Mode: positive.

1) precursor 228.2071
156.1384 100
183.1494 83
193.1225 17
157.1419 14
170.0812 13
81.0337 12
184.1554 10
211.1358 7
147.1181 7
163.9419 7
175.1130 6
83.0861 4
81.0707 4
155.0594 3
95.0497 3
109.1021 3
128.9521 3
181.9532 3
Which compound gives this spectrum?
Ion formula probably C12H26N3O+. A better scan would help confirm this. Estimated probability 0.84. Eluted at 2.9 min.
Peak assignments: 81.0337 C5H5O+ loss of C7H21N3 | 83.0861 C6H11+ loss of C6H15N3O | 156.1384 C9H18NO+ loss of C3H8N2 | 183.1494 C10H19N2O+ loss of C2H7N

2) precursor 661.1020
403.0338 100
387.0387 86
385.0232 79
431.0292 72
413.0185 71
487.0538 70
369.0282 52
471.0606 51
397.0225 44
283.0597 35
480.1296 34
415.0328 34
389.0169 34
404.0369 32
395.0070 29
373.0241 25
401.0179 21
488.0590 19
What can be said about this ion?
Formula candidates: C27H26NaO18+, score 0.36. Eluted at 2.9 min.

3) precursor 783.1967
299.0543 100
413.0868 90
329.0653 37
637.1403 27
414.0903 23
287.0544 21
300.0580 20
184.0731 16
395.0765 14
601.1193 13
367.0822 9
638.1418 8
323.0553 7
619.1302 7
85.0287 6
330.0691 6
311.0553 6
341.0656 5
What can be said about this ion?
Likely formula C34H38O21 ([M+H]+, ion C34H39O21+). Estimated probability 0.87. Eluted at 2.9 min.
Peak assignments: 85.0287 C4H5O2+ | 184.0731 C9H12O4+• | 287.0544 C15H11O6+ | 299.0543 C16H11O6+ | 311.0553 C17H11O6+ | 323.0553 C18H11O6+ | 329.0653 C17H13O7+ | 341.0656 C18H13O7+ | 367.0822 C20H15O7+ | 395.0765 C21H15O8+ | 413.0868 C21H17O9+ | 601.1193 C28H25O15+ loss of C6H14O6 | 619.1302 C28H27O16+ loss of C6H12O5 | 637.1403 C28H29O17+ loss of C6H10O4

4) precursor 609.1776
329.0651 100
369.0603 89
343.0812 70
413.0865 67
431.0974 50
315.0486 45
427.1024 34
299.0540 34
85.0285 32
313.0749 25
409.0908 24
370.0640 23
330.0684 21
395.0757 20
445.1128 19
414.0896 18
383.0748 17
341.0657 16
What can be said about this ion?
Likely formula C28H32O15 ([M+H]+, ion C28H33O15+). Estimated probability 0.74. Eluted at 2.9 min.
Peak assignments: 85.0285 C4H5O2+ | 299.0540 C16H11O6+ | 313.0749 C10H17O11+ | 315.0486 C16H11O7+ | 329.0651 C17H13O7+ | 341.0657 C18H13O7+ | 343.0812 C18H15O7+ | 369.0603 C19H13O8+ | 383.0748 C20H15O8+ | 413.0865 C21H17O9+ loss of C7H16O6 | 427.1024 C22H19O9+ loss of C6H14O6 | 431.0974 C21H19O10+ loss of C7H14O5 | 445.1128 C22H21O10+ loss of C6H12O5

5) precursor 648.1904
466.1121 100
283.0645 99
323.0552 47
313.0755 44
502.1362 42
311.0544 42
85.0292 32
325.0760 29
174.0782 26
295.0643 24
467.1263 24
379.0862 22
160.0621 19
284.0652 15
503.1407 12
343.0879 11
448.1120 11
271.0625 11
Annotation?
Small ions: 85.0292 C4H5O2+. Eluted at 2.9 min.

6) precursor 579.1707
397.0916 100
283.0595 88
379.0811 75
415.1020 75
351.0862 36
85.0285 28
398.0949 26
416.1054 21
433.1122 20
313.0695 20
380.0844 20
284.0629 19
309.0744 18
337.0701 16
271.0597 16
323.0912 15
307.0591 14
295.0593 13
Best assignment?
[M+H]+ of C27H30O14; probably isovitexin 2''-O-rhamnoside, CC1OC(OC2C(c3c(O)cc4oc(-c5ccc(O)cc5)cc(=O)c4c3O)OC(CO)C(O)C2O)C(O)C(O)C1O or a near isomer. Estimated probability 0.70. Eluted at 3.0 min.
Peak assignments: 85.0285 C4H5O2+ | 271.0597 C15H11O5+ | 283.0595 C16H11O5+ | 295.0593 C17H11O5+ | 307.0591 C18H11O5+ | 309.0744 C18H13O5+ | 313.0695 C17H13O6+ | 323.0912 C19H15O5+ | 337.0701 C19H13O6+ | 351.0862 C20H15O6+ | 397.0916 C21H17O8+ loss of C6H14O6 | 415.1020 C21H19O9+ loss of C6H12O5 | 433.1122 C21H21O10+ loss of C6H10O4

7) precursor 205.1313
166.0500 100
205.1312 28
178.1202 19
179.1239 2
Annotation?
Ion formula probably C10H18N2NaO+. Much of the strong signal is not assigned to this ion. Eluted at 2.9 min.

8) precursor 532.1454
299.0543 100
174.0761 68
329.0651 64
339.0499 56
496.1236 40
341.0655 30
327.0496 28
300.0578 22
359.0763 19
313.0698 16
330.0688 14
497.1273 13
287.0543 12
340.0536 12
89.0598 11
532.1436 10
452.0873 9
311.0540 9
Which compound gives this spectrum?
Likely formula C25H25NO12 ([M+H]+, ion C25H26NO12+). Estimated probability 0.77. Eluted at 2.9 min.
Peak assignments: 89.0598 C4H9O2+ | 174.0761 C7H12NO4+ | 287.0543 C15H11O6+ | 299.0543 C16H11O6+ | 311.0540 C17H11O6+ | 313.0698 C17H13O6+ | 327.0496 C17H11O7+ | 329.0651 C17H13O7+ | 339.0499 C18H11O7+ loss of C7H15NO5 | 341.0655 C18H13O7+ loss of C7H13NO5 | 359.0763 C18H15O8+ loss of C7H11NO4 | 496.1236 C25H22NO10+ loss of 2 H2O | 532.1436 C25H26NO12+ precursor

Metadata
Source: Zea mays
Instrument: Q-Exactive
Preparation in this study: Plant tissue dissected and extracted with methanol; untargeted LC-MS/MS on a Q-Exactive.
Extract: methanol
Material: corn plant tissue
Treatment: untreated control
Study: Corn-Bacillus Interaction V
Tags: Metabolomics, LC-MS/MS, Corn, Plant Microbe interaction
